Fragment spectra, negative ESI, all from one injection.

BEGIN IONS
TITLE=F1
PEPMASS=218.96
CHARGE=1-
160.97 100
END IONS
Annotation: Tentative composition C8H5Cl2O3-. RT = 2783 s Energy setting: 35.

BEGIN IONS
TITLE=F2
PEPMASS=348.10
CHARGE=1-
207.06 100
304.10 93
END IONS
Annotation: Likely Ampicillin, CC1(C)SC2C(NC(=O)C(N)c3ccccc3)C(=O)N2C1C(=O)O or a close isomer (C16H19N3O4S, [M-H]-). Confidence 0.73. RT = 2783 s Energy setting: 35.
Ranked candidates for C16H19N3O4S [M-H]-: 73% Ampicillin, CC1(C)SC2C(NC(=O)C(N)c3ccccc3)C(=O)N2C1C(=O)O; 4% Penicillin T, CC1(C)SC2C(NC(=O)Cc3ccc(N)cc3)C(=O)N2C1C(=O)O; 23% other

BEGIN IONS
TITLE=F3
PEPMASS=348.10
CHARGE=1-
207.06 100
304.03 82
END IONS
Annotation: Tentatively Ampicillin, CC1(C)SC2C(NC(=O)C(N)c3ccccc3)C(=O)N2C1C(=O)O or a related isomer (C16H19N3O4S, [M-H]-). This scan alone may not settle the call. Confidence 0.68. RT = 2781 s Energy setting: 35.
Ranked candidates for C16H19N3O4S [M-H]-: 68% Ampicillin, CC1(C)SC2C(NC(=O)C(N)c3ccccc3)C(=O)N2C1C(=O)O; 3% Penicillin T, CC1(C)SC2C(NC(=O)Cc3ccc(N)cc3)C(=O)N2C1C(=O)O; 29% other

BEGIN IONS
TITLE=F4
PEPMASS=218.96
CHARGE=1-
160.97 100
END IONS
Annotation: Tentative composition C8H5Cl2O3-. RT = 2777 s Energy setting: 35.

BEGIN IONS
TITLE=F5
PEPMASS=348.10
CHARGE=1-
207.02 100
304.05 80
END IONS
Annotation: Tentative composition C16H18N3O4S-. This scan alone may not settle the call. RT = 2776 s Energy setting: 35.

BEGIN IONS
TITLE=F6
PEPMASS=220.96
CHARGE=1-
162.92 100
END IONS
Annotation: Tentative composition C8H5Cl2O3-. What was isolated is the M+2 isotope of that ion. RT = 2773 s Energy setting: 35.

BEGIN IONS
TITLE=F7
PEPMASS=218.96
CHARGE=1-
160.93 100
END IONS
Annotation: The ion is C8H5Cl2O3-. This scan alone may not settle the call. RT = 2774 s Energy setting: 35.

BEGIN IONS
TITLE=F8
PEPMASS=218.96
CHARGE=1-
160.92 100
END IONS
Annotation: The ion is C8H5Cl2O3-. This scan alone may not settle the call. RT = 2784 s Energy setting: 35.

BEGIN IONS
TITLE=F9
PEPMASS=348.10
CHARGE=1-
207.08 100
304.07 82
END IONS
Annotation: Tentative composition C16H18N3O4S-. This scan alone may not settle the call. RT = 2778 s Energy setting: 35.

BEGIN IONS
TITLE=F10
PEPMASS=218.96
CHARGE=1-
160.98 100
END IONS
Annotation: Tentative composition C8H5Cl2O3-. RT = 2781 s Energy setting: 35.

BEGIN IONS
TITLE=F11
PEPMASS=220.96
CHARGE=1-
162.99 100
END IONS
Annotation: Tentative composition C8H5Cl2O3-. What was isolated is the M+2 isotope of that ion. RT = 2776 s Energy setting: 35.

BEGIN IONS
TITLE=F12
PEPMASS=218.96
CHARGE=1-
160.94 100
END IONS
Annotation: Tentative composition C8H5Cl2O3-. This scan alone may not settle the call. RT = 2772 s Energy setting: 35.

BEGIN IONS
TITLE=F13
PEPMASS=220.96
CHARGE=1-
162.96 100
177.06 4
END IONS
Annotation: The ion is C8H5Cl2O3-. What was isolated is the M+2 isotope of that ion. RT = 2782 s Energy setting: 35.

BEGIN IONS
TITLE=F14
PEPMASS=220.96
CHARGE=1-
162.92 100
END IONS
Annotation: Tentative composition C8H5Cl2O3-. What was isolated is the M+2 isotope of that ion. RT = 2778 s Energy setting: 35.

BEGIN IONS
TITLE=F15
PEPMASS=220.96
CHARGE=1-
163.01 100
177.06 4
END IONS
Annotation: Tentative composition C8H5Cl2O3-. What was isolated is the M+2 isotope of that ion. RT = 2780 s Energy setting: 35.

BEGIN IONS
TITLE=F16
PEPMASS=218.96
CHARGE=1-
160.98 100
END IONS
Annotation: Tentative composition C8H5Cl2O3-. This scan alone may not settle the call. RT = 2779 s Energy setting: 35.

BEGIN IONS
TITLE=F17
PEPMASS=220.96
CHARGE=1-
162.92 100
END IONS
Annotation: Tentative composition C8H5Cl2O3-. What was isolated is the M+2 isotope of that ion. RT = 2775 s Energy setting: 35.

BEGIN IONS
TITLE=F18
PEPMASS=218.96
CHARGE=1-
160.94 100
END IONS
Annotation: Tentative composition C8H5Cl2O3-. RT = 2776 s Energy setting: 35.

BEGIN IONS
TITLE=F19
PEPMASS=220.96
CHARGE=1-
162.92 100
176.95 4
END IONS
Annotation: Tentative composition C8H5Cl2O3-. What was isolated is the M+2 isotope of that ion. RT = 2784 s Energy setting: 35.

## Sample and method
Listed for the study as a whole: Jatropha curcas, blank sample
Instrument: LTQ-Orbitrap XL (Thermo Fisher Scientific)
Sample: dev stage: stage 4; organism: Jatropha curcas; isolate: KDRI2022_SE15_JC0004; tissue: fruit
Dataset: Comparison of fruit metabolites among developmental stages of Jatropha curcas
